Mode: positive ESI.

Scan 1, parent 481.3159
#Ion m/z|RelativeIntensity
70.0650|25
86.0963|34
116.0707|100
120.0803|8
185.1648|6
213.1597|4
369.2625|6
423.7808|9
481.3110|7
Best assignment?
Fragments with one fitting formula: 120.0803 C8H10N+, 116.0707 C5H10NO2+, 86.0963 C5H12N+, 70.0650 C4H8N+. Observed at 7.1 min.

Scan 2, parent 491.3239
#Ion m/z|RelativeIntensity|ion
86.0965|100|C5H12N+
120.0808|65|C8H10N+
159.0912|7|C10H11N2+
185.1653|30|C10H21N2O+
213.1603|23|C11H21N2O2+
233.1642|5|C14H21N2O+
247.1446|6|C14H19N2O2+
279.1705|37|C15H23N2O3+
326.2445|9|C17H32N3O3+
491.3206|14|C26H43N4O5+ (precursor)
Best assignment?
Tentatively CC(C)CC(N)C(=O)NC(CC(C)C)C(=O)NC(C(=O)NC(Cc1ccccc1)C(=O)O)C(C)C or a related isomer (C26H42N4O5, [M+H]+). Likely class: Polypeptides. Observed at 7.5 min.

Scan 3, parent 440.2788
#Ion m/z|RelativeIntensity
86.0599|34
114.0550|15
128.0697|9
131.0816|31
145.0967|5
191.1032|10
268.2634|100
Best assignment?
Fragments with one fitting formula: 145.0967 C6H13N2O2+, 131.0816 C5H11N2O2+, 114.0550 C5H8NO2+, 86.0599 C4H8NO+. Observed at 11.1 min.

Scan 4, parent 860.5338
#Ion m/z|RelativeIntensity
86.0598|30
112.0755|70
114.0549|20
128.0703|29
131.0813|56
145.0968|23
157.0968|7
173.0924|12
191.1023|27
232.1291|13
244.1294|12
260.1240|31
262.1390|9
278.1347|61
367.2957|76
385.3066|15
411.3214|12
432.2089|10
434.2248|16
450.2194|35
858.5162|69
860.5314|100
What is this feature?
Fragments with one fitting formula: 173.0924 C7H13N2O3+, 145.0968 C6H13N2O2+, 131.0813 C5H11N2O2+, 114.0549 C5H8NO2+, 112.0755 C6H10NO+, 86.0598 C4H8NO+. Observed at 11.5 min.

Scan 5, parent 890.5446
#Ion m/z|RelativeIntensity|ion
86.0599|18|C4H8NO+
114.0549|9|C5H8NO2+
128.0704|28|C6H10NO2+
131.0814|49|C5H11N2O2+
145.0969|21|C6H13N2O2+
173.0921|12|C7H13N2O3+
191.1028|25|C7H15N2O4+
215.1023|3|C9H15N2O4+
232.1289|9|C9H18N3O4+
260.1246|27|
278.1349|45|
286.2749|3|C17H36NO2+
299.2564|2|
381.3120|41|C22H41N2O3+
399.3220|32|
432.2092|9|
441.3333|10|
450.2198|27|
613.4189|3|C31H57N4O8+
887.5534|4|
890.5422|100|C41H76N7O14+ (precursor)
Identity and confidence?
Likely formula C41H75N7O14 ([M+H]+, ion C41H76N7O14+). Observed at 12.1 min.
Structure candidates for C41H75N7O14 [M+H]+, most likely first: 0.14 CCCCCCCCCCCCCCC(O)CC(=O)NC(CCCN(O)C(C)=O)C(=O)NC(CCCN(O)C(C)=O)C(=O)NC(CO)C(=O)NC(CCCN(O)C(C)=O)C(=O)O (in silico); 0.86 other

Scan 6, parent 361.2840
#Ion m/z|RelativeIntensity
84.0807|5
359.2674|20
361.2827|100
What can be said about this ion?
The ion is C20H38N2NaO2+. This ion alone may not settle the call. Observed at 14.3 min.

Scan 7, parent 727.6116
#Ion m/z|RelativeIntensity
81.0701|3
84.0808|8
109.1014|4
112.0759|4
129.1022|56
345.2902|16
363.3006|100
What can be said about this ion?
Fragments with one fitting formula: 129.1022 C6H13N2O+, 84.0808 C5H10N+. Formula candidates: C42H84N2O5P+, score 0.09. Observed at 14.8 min.

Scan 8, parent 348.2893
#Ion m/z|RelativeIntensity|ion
84.0808|68|C5H10N+
97.1016|12|C7H13+
129.1023|100|
223.2055|25|C15H27O+
348.2880|50|C20H39NNaO2+ (precursor)
Which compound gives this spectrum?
Ion formula probably C20H39NNaO2+. This ion alone may not settle the call. Observed at 14.9 min.

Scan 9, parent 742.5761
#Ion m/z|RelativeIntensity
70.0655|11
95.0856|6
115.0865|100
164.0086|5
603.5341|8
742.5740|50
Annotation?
Fragments with one fitting formula: 115.0865 C5H11N2O+, 95.0856 C7H11+, 70.0655 C4H8N+. Observed at 17.2 min.

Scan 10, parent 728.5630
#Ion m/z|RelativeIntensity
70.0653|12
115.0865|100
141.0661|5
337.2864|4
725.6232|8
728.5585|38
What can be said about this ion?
Fragments with one fitting formula: 141.0661 C6H9N2O2+, 115.0865 C5H11N2O+, 70.0653 C4H8N+. Observed at 17.2 min.

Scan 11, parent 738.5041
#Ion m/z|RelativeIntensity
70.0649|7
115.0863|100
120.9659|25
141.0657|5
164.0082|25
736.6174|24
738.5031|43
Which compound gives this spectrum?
The ion is C39H74NNaO8P+. This ion alone may not settle the call. Much of the strong signal is not assigned to this ion. Observed at 17.9 min.

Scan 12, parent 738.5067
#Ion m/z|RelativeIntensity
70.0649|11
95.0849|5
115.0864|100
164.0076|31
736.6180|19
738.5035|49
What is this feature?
The ion is C39H74NNaO8P+. This ion alone may not settle the call. Much of the strong signal is not assigned to this ion. Observed at 18.3 min.

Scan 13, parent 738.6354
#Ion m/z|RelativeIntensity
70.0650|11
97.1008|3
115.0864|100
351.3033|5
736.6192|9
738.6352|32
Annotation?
Fragments with one fitting formula: 115.0864 C5H11N2O+, 70.0650 C4H8N+. Formula candidates: C43H84N3O6+, score 0.09. Observed at 19.3 min.

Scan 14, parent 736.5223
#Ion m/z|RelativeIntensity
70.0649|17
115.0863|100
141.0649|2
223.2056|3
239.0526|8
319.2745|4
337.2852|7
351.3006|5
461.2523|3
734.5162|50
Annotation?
Fragments with one fitting formula: 115.0863 C5H11N2O+, 70.0649 C4H8N+. Observed at 20.1 min.

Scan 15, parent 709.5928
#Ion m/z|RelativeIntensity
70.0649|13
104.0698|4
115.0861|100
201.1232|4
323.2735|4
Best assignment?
Fragments with one fitting formula: 115.0861 C5H11N2O+, 70.0649 C4H8N+. Observed at 20.7 min.

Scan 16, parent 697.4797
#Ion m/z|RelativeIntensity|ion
70.0653|3|C4H8N+
115.0863|51|C5H11N2O+
337.2850|17|C20H37N2O2+
355.2953|8|C20H39N2O3+
697.4789|100|C41H65N2O7+ (precursor)
What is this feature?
Ion formula probably C41H65N2O7+. Observed at 21.2 min.

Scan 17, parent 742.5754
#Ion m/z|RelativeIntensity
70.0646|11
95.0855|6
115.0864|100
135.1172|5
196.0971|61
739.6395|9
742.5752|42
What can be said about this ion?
Fragments with one fitting formula: 135.1172 C10H15+, 115.0864 C5H11N2O+, 95.0855 C7H11+, 70.0646 C4H8N+. Formula candidates: C44H76N3O6+, score 0.10. Observed at 21.3 min.

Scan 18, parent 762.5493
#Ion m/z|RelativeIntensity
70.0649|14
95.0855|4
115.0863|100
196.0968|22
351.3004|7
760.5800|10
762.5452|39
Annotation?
Fragments with one fitting formula: 115.0863 C5H11N2O+, 70.0649 C4H8N+. Observed at 21.5 min.

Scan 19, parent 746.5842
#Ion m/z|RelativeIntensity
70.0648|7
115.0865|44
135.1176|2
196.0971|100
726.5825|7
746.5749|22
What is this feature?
Fragments with one fitting formula: 115.0865 C5H11N2O+, 70.0648 C4H8N+. Observed at 21.8 min.

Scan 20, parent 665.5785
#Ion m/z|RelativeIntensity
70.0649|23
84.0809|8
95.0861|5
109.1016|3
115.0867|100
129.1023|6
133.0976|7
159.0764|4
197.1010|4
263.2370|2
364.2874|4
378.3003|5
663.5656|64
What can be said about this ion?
Fragments with one fitting formula: 133.0976 C5H13N2O2+, 129.1023 C6H13N2O+, 115.0867 C5H11N2O+, 84.0809 C5H10N+, 70.0649 C4H8N+. Observed at 22.8 min.

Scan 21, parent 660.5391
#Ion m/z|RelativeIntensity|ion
95.0856|5|C7H11+
115.0864|15|
168.1014|3|
196.0968|100|C10H14NO3+
197.0983|12|
Identity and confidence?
Ion formula probably C44H70NO3+. Observed at 23.3 min.
Structure candidates for C44H69NO3 [M+H]+, most likely first: 0.10 COc1c(C)c(CC=C(C)CCC=C(C)CCC=C(C)CCC=C(C)CCC=C(C)CCC=C(C)CCC=C(C)C)c(O)c(OC)c1N (in silico); 0.05 CNc1c(O)c(C)c(CC=C(C)CCC=C(C)CCC=C(C)CCC=C(C)CCC=C(C)CCC=C(C)CCC=C(C)C)c(O)c1OC (in silico); 0.85 other

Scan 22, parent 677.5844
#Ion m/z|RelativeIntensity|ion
70.0648|21|C4H8N+
81.0698|5|C6H9+
95.0852|8|C7H11+
97.1016|3|
109.1008|5|C8H13+
115.0863|100|C5H11N2O+
133.0977|7|C5H13N2O2+
159.0763|3|
263.2365|4|
378.3014|9|C23H40NO3+
395.3264|3|
535.4713|21|C34H63O4+
677.5812|57|C41H77N2O5+ (precursor)
Best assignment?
Tentatively CCCCCC=CCC=CCCCCCCCCCC(=O)OC(CCCCCCCC)CCCCCCC(=O)NC(CCCN)C(=O)O or a related isomer (C41H76N2O5, [M+H]+). Observed at 23.5 min.
Structure candidates for C41H76N2O5 [M+H]+, most likely first: 0.18 CCCCCCCCC=CCCCCCCCC(=O)OC(C=CCCCCCCCC)CCCCCCC(=O)NC(CCCN)C(=O)O; 0.06 CCCCCC=CCC=CCCCCCCCC(=O)OC(CCCCCCCCC)CCCCCCCC(=O)NC(CCCN)C(=O)O; 0.04 CCCCCC=CCC=CCCCCCCCCCC(=O)OC(CCCCCCCC)CCCCCCC(=O)NC(CCCN)C(=O)O; 0.04 CCCCCCC=CCC=CCCCCCCCC(=O)OC(CCCCCCCC)CCCCCCCC(=O)NC(CCCN)C(=O)O; 0.04 CCCCCCC=CCC=CCCCCCCCCCC(=O)OC(CCCCCCC)CCCCCCC(=O)NC(CCCN)C(=O)O; 0.64 other

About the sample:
Sample origin: Vibrio
Instrument: impact II
Medium: agar
Strain: Cn26-H1
Extract: Wet
Title: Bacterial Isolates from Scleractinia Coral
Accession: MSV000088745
